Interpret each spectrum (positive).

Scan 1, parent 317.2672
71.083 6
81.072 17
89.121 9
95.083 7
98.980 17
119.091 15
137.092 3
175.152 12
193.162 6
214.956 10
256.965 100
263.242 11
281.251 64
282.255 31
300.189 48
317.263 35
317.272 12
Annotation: Best ion formula, uncertain: C18H37O4+. A better scan would help confirm this. Retention 2.8 min.

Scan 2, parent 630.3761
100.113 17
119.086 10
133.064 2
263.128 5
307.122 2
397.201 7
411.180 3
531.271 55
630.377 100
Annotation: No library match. Candidate ion formulas, none certain: C32H57NO9P+ (97% of fragment height); C39H52NO6+ (94% of fragment height). Small ions: 119.086 C9H11+, 100.113 C6H14N+. Retention 2.8 min.

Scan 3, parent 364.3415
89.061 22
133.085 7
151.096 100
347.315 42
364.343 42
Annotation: Likely 2-[2-(2-tetradecoxyethoxy)ethoxy]ethanol, CCCCCCCCCCCCCCOCCOCCOCCO or a close isomer (C20H42O4, [M+NH4]+). Likely class: Organooxygen compounds. Retention 2.7 min.
Peaks: 151.096 C6H15O4+ | 347.315 C20H43O4+ (NH3 lost) | 364.343 precursor
Structure candidates for C20H42O4 [M+NH4]+, most likely first: 2-[2-(2-tetradecoxyethoxy)ethoxy]ethanol, CCCCCCCCCCCCCCOCCOCCOCCO 0.72 | other 0.28

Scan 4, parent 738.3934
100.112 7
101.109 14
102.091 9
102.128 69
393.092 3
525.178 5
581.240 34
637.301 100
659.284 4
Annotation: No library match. No formula scored well. Small ions: 102.128 C6H16N+, 102.091 C5H12NO+, 100.112 C6H14N+. Retention 2.6 min.

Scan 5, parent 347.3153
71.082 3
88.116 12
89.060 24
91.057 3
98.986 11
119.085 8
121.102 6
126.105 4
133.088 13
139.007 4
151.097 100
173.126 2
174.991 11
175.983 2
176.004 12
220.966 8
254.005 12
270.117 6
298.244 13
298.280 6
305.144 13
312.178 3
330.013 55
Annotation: Composition C20H43O4+; not identified further. Retention 2.7 min.

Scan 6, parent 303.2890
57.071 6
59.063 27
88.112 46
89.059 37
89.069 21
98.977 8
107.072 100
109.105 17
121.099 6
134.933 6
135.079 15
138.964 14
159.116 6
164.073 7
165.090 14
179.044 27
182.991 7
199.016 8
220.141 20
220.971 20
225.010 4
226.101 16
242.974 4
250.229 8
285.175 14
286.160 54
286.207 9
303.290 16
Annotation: Composition C18H39O3+; not identified further. This ion alone may not settle the call. Retention 2.7 min.

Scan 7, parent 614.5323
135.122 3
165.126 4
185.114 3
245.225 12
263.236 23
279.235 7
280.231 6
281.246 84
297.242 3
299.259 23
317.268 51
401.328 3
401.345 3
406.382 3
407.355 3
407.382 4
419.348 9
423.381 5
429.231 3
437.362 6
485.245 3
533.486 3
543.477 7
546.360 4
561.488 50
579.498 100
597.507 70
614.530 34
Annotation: Ion C36H72NO6+, likely [M+NH4]+ of C36H68O6; structure open. Retention 2.6 min.
Peaks: 263.236 C18H31O+ | 281.246 C18H33O2+ | 299.259 C18H35O3+ | 317.268 C18H37O4+ | 423.381 C27H51O3+ (C9H21NO3 lost) | 543.477 C36H63O3+ (H9NO3 lost) | 561.488 C36H65O4+ (2 H2O + NH3 lost) | 579.498 C36H67O5+ (H2O + NH3 lost) | 597.507 C36H69O6+ (NH3 lost) | 614.530 precursor

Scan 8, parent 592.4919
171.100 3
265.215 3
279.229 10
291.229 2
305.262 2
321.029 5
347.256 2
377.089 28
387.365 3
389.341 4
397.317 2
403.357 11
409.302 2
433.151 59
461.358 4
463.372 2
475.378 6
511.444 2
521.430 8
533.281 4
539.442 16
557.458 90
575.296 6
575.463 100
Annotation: Composition C36H66NO5+; not identified further. A better scan would help confirm this. Retention 2.8 min.

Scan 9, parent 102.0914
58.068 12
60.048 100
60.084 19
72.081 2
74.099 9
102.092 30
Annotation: Best ion formula, uncertain: C5H12NO+. Retention 2.8 min.

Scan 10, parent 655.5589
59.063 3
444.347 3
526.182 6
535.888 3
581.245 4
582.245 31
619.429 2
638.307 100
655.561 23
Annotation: Best ion formula, uncertain: C38H75N2O6+. This ion alone may not settle the call. Much of the strong signal is not assigned to this ion. Retention 2.9 min.

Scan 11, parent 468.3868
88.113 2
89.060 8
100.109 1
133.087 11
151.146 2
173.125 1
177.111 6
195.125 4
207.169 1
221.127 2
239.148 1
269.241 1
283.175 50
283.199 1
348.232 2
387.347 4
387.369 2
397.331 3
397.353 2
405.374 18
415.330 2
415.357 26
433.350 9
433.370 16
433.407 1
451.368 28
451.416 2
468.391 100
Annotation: Composition C24H54NO7+; not identified further. A better scan would help confirm this. Retention 2.8 min.

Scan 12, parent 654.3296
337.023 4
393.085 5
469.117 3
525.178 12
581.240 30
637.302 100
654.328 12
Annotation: Ion C33H54NO8P2+, likely [M+NH4]+ of C33H50O8P2; structure open. Retention 2.7 min.
Peaks: 393.085 C15H23O8P2+ | 525.178 C25H35O8P2+ (C8H19N lost) | 581.240 C29H43O8P2+ (C4H11N lost) | 637.302 C33H51O8P2+ (NH3 lost) | 654.328 precursor
Structure candidates for C33H50O8P2 [M+NH4]+, most likely first: CC(C)(C)c1ccc(OP2(=O)OCC3(CO2)COP(=O)(Oc2ccc(C(C)(C)C)cc2C(C)(C)C)OC3)c(C(C)(C)C)c1 0.60 | other 0.40

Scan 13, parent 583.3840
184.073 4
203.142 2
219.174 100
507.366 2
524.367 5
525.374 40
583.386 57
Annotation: Best ion formula, uncertain: C33H51N4O5+. Retention 2.4 min.
Peaks: 219.174 C15H23O+ | 583.386 precursor
Structure candidates for C33H47N3O5 [M+NH4]+, most likely first: CC(C)(C)c1cc(Cn2c(=O)[nH]c(=O)n(Cc3cc(C(C)(C)C)c(O)c(C(C)(C)C)c3)c2=O)cc(C(C)(C)C)c1O 0.46 | other 0.54

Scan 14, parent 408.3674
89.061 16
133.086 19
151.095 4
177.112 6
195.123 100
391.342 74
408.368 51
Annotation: Tentatively 2-[2-[2-(2-tetradecoxyethoxy)ethoxy]ethoxy]ethanol, CCCCCCCCCCCCCCOCCOCCOCCOCCO or a related isomer (C22H46O5, [M+NH4]+). Likely class: Organooxygen compounds. Retention 2.6 min.
Peaks: 195.123 C8H19O5+ | 391.342 C22H47O5+ (NH3 lost) | 408.368 precursor
Structure candidates for C22H46O5 [M+NH4]+, most likely first: 2-[2-[2-(2-tetradecoxyethoxy)ethoxy]ethoxy]ethanol, CCCCCCCCCCCCCCOCCOCCOCCOCCO 0.51 | other 0.49

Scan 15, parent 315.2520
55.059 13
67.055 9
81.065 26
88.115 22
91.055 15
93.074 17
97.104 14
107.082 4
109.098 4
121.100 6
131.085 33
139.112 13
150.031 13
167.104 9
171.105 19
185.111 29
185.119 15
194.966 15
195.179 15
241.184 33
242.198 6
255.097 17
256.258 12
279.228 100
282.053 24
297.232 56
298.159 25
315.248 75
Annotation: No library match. No formula scored well. Small ions: 139.112 C9H15O+, 91.055 C7H7+, 67.055 C5H7+. Commonly read as 91.055 (benzyl or tropylium), though other structures fit. Retention 2.4 min.

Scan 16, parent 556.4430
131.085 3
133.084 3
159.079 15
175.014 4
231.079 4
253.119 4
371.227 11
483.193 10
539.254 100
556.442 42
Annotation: Best ion formula, uncertain: C28H62NO9+. A better scan would help confirm this. Much of the strong signal is not assigned to this ion. Retention 2.8 min.

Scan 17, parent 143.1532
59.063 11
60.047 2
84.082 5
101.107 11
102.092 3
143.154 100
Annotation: Ion C8H19N2+, likely [M+H]+ of C8H18N2; structure open. Retention 2.8 min.

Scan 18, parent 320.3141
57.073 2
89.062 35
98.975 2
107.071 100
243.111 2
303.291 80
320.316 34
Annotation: Tentatively 2-(2-tetradecoxyethoxy)ethanol, CCCCCCCCCCCCCCOCCOCCO or a related isomer (C18H38O3, [M+NH4]+). Retention 2.8 min.
Peaks: 107.071 C4H11O3+ | 303.291 C18H39O3+ (NH3 lost) | 320.316 precursor
Structure candidates for C18H38O3 [M+NH4]+, most likely first: 2-(2-tetradecoxyethoxy)ethanol, CCCCCCCCCCCCCCOCCOCCO 0.62 | other 0.38

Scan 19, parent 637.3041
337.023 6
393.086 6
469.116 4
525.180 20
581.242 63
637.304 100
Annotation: Best ion formula, uncertain: C33H51O8P2+. This ion alone may not settle the call. Retention 2.5 min.
Peaks: 337.023 C11H15O8P2+ | 393.086 C15H23O8P2+ | 469.116 C21H27O8P2+ (C12H24 lost) | 525.180 C25H35O8P2+ (C8H16 lost) | 581.242 C29H43O8P2+ (C4H8 lost) | 637.304 precursor

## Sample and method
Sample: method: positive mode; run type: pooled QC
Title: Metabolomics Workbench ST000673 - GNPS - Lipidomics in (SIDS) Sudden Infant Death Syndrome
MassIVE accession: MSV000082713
